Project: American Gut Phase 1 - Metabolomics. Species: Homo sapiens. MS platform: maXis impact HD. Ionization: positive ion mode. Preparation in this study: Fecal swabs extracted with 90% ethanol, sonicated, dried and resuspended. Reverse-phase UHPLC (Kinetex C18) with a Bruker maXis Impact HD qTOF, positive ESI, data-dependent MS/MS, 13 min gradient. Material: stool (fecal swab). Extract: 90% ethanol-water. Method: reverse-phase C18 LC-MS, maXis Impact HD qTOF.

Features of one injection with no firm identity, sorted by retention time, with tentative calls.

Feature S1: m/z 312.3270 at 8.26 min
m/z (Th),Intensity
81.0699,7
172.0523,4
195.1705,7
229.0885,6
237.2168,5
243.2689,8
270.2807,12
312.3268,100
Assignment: Ion formula C20H42NO+; adduct and structure open. A better scan would help confirm this.

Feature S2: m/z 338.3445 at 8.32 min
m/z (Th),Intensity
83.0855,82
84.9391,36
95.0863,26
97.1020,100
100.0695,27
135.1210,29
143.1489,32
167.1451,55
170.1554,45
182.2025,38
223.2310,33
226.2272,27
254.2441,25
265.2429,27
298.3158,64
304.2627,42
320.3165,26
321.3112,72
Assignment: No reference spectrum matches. No confident formula. By mass alone: 97.1020 C7H13+, 95.0863 C7H11+, 83.0855 C6H11+.

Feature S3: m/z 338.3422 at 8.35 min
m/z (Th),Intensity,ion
83.0854,3,C6H11+
95.0862,2,C7H11+
97.1024,7,
100.0760,3,C5H10NO+
109.1010,2,C8H13+
111.1162,2,C8H15+
114.0911,2,C6H12NO+
123.1172,3,C9H15+
125.0987,2,
135.1165,3,C10H15+
142.1232,3,C8H16NO+
198.1837,2,C12H24NO+
226.2165,2,C14H28NO+
282.2783,2,C18H36NO+ (C4H8 lost)
303.3060,6,
321.3151,14,C22H41O+ (NH3 lost)
322.3177,3,
338.3423,100,C22H44NO+ (precursor)
Assignment: A weak lead: FA 22:1 amide, C22H43NO, [M+H]+.

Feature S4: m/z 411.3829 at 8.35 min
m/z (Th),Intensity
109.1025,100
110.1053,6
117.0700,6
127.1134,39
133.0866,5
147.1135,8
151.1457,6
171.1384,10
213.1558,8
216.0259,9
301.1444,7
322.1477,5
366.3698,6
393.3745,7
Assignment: Ion formula C26H51O3+; adduct and structure open. A better scan would help confirm this.

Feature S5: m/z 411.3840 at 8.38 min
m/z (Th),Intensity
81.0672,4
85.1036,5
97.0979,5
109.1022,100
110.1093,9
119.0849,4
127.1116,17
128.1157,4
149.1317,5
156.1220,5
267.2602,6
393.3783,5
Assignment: Best ion formula, uncertain: C26H51O3+. A better scan would help confirm this.

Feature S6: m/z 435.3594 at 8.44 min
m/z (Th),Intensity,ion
98.9849,100,H4O4P+
116.9987,28,
152.0274,7,
171.1188,6,
179.0035,8,
191.1039,16,
192.0416,9,
194.9973,8,
196.1358,7,
210.9894,7,
213.0114,5,
232.9983,6,
246.9986,7,
267.1711,7,C12H28O4P+
363.2730,6,
433.2398,6,
433.2982,27,
433.3652,11,
Assignment: Tentatively Tris(2-ethylhexyl)phosphate, CCCCC(CC)COP(=O)(OCC(CC)CCCC)OCC(CC)CCCC (C24H51O4P, [M+H]+). Class: Organic phosphoric acids and derivatives.
Candidates for C24H51O4P [M+H]+, with the chance of each: Tris(2-ethylhexyl)phosphate, CCCCC(CC)COP(=O)(OCC(CC)CCCC)OCC(CC)CCCC 0.61 | dodecyl dihexyl phosphate, CCCCCCCCCCCCOP(=O)(OCCCCCC)OCCCCCC 0.08 | trioctyl phosphate, CCCCCCCCOP(=O)(OCCCCCCCC)OCCCCCCCC 0.06 | didodecyl hydrogen phosphate, CCCCCCCCCCCCOP(=O)(O)OCCCCCCCCCCCC 0.03 | not listed 0.22

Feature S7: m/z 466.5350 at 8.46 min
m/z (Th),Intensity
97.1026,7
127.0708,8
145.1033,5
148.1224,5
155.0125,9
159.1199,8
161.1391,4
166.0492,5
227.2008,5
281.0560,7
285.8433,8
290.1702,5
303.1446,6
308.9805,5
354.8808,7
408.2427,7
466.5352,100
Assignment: Best ion formula, uncertain: C32H68N+. A better scan would help confirm this.

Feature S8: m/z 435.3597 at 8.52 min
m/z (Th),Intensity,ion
98.9846,100,H4O4P+
116.9929,7,
213.0029,9,
267.1944,5,
269.0902,6,
418.2984,6,
433.2532,4,
433.3009,10,
Assignment: Tentatively Tris(2-ethylhexyl)phosphate, CCCCC(CC)COP(=O)(OCC(CC)CCCC)OCC(CC)CCCC (C24H51O4P, [M+H]+). Class: Organic phosphoric acids and derivatives.
Candidates for C24H51O4P [M+H]+, with the chance of each: Tris(2-ethylhexyl)phosphate, CCCCC(CC)COP(=O)(OCC(CC)CCCC)OCC(CC)CCCC 0.64 | dodecyl dihexyl phosphate, CCCCCCCCCCCCOP(=O)(OCCCCCC)OCCCCCC 0.05 | not listed 0.31

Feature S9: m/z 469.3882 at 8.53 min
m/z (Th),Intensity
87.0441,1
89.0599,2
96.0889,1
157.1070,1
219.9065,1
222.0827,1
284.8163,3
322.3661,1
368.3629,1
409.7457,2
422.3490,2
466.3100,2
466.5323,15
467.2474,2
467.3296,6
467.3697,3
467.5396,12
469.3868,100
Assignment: Best ion formula, uncertain: C26H54NaO5+. Another ion of the same compound would help confirm this.

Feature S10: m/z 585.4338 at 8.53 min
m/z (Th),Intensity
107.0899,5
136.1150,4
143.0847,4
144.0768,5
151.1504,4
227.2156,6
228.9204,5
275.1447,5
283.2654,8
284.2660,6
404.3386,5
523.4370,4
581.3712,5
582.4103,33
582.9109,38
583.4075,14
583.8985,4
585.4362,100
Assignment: Best ion formula, uncertain: C31H62NaO8+. A better scan would help confirm this.

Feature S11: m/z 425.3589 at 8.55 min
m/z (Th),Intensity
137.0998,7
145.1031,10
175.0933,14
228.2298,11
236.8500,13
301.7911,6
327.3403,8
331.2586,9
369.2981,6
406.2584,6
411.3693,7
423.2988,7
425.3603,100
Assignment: Best ion formula, uncertain: C24H50NaO4+. Another ion of the same compound would help confirm this.

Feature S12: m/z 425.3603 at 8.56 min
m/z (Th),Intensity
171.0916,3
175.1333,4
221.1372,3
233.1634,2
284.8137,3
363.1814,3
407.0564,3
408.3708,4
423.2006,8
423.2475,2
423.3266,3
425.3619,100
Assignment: Best ion formula, uncertain: C26H49O4+. A better scan would help confirm this.

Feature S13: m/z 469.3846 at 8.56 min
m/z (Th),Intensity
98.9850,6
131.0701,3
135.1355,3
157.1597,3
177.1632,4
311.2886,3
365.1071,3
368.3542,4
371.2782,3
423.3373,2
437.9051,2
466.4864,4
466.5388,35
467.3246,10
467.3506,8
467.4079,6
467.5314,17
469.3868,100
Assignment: Best ion formula, uncertain: C26H54NaO5+. Another ion of the same compound would help confirm this.

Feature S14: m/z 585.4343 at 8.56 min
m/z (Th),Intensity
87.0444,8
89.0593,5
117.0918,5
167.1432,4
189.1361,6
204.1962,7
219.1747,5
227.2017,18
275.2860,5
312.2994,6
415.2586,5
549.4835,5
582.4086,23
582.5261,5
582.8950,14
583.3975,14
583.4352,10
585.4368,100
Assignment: Best ion formula, uncertain: C31H62NaO8+. A better scan would help confirm this.

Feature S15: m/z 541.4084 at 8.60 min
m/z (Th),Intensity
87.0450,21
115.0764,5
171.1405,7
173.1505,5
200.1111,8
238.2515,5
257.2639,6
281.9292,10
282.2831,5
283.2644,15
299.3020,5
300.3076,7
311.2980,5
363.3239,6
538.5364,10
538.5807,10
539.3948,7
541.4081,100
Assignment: Best ion formula, uncertain: C29H58NaO7+. Another ion of the same compound would help confirm this.

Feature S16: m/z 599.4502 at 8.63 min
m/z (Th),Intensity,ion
117.0902,2,C6H13O2+
121.1022,2,
171.1424,2,
190.9084,2,
199.1680,4,C12H23O2+
200.1212,2,
213.0095,2,
227.1998,32,C14H27O2+
228.2088,6,
255.2352,4,
256.2459,3,
272.2036,2,
311.2853,2,
345.8581,2,
595.8733,2,
596.4245,8,
597.4135,2,
599.4480,100,C32H64NaO8+ (precursor)
Assignment: Best ion formula, uncertain: C32H64NaO8+.

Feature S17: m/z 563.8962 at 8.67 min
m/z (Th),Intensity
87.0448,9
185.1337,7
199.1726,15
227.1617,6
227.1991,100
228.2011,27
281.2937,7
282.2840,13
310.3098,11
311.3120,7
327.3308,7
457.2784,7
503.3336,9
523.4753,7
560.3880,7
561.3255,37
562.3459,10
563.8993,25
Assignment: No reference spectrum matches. No confident formula. By mass alone: 87.0448 C4H7O2+.

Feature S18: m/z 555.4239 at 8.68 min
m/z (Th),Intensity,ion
115.1098,2,
171.1382,2,C10H19O2+
173.1576,3,
205.1036,2,
215.1370,2,
224.0884,2,
227.2015,31,C14H27O2+
228.2069,5,
255.2300,3,C16H31O2+
262.9901,2,
311.3092,2,
371.2296,2,
434.2293,2,
552.3964,3,
553.2792,2,
553.4021,3,
553.6486,2,
555.4241,100,C30H60NaO7+ (precursor)
Assignment: Best ion formula, uncertain: C30H60NaO7+. A better scan would help confirm this.

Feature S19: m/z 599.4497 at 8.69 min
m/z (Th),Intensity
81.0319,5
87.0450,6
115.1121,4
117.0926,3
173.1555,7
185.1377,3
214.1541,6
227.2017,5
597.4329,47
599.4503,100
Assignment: Best ion formula, uncertain: C32H64NaO8+. Another ion of the same compound would help confirm this.

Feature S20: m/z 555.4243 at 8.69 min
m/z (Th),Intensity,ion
95.0592,2,
117.0916,2,C6H13O2+
133.0882,3,
227.1990,42,C14H27O2+
228.2079,5,
247.2533,2,
282.2754,2,
288.2533,2,
306.2049,2,
327.9000,2,
345.2341,2,
366.3484,2,
371.2342,2,
509.3958,2,
552.3931,5,
552.5289,2,
553.3325,3,
555.4250,100,C30H60NaO7+ (precursor)
Assignment: [M+Na]+ of C30H60O7; a weak lead is CCCCCCCCCCCC(=O)OCCOCCOCCOCCOCCOCCCCCCCC or something close to it. A better scan would help confirm this.
Candidates for C30H60O7 [M+Na]+, with the chance of each: CCCCCCCCCCCC(=O)OCCOCCOCCOCCOCCOCCCCCCCC 0.62 | not listed 0.38

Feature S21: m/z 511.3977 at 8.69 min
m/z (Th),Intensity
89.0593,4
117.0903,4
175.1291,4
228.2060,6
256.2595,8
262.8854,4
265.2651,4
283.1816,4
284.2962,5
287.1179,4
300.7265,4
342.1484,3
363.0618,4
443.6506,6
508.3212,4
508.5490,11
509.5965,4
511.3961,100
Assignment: Best ion formula, uncertain: C28H56NaO6+. A better scan would help confirm this.

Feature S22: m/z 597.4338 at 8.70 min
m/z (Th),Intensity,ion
81.0318,2,C3H6NaO+
87.0445,2,C4H7O2+
115.1140,1,
117.0908,2,C6H13O2+
173.1547,2,
175.1316,1,C9H19O3+
185.1317,1,C14H17+
203.1321,1,
214.1576,1,
231.1942,1,C13H27O3+
283.2649,1,
311.3012,1,
312.3034,1,
339.3249,2,C22H43O2+
594.4923,1,
594.6021,1,
595.4308,1,
597.4340,100,C32H62NaO8+ (precursor)
Assignment: Best ion formula, uncertain: C32H62NaO8+. Another ion of the same compound would help confirm this.

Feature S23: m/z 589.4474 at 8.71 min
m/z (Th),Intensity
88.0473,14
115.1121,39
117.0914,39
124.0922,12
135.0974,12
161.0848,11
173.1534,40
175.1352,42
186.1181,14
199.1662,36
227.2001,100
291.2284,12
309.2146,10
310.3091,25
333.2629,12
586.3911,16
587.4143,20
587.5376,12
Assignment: Best ion formula, uncertain: C36H61O6+. A better scan would help confirm this.

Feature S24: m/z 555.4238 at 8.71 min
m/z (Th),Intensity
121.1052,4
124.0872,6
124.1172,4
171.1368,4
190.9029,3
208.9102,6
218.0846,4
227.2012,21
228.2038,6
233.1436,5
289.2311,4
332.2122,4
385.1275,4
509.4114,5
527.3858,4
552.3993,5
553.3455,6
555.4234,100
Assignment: Ion formula C30H60NaO7+; adduct and structure open. A better scan would help confirm this.

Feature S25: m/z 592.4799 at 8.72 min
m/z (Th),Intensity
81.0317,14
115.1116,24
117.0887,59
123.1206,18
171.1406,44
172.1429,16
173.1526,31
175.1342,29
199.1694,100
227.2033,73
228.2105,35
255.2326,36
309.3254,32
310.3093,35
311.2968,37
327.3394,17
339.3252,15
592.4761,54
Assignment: Best ion formula, uncertain: C32H66NO8+. A better scan would help confirm this.
